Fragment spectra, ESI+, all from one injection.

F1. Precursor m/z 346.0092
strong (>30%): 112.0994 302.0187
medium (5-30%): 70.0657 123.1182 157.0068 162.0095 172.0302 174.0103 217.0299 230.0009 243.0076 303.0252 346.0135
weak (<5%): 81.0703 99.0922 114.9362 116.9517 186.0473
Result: Mass differences fit CO2 to 302.0187. Small ions: 70.0657 C4H8N+. It comes off at 227 s.

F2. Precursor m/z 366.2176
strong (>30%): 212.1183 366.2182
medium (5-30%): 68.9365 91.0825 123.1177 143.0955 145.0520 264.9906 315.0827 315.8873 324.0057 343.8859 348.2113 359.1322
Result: Best ion formula, uncertain: C22H28N3O2+. This scan alone may not settle the call. It comes off at 229 s.

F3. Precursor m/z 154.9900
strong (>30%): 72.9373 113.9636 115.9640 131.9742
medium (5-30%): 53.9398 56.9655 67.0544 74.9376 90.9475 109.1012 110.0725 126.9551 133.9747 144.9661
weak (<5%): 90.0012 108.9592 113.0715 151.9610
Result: Reads as inorganic or metal-containing ion. Estimated probability 0.80. It comes off at 231 s.

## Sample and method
Species: Homo sapiens
Instrument: Q Exactive
Preparation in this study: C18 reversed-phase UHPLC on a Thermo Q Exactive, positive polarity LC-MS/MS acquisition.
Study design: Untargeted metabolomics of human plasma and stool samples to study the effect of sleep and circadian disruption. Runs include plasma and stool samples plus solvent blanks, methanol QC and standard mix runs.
Material: blood plasma
Method: C18 RP-UHPLC, positive mode, Q Exactive
Title: ONR HumanStudy
Repository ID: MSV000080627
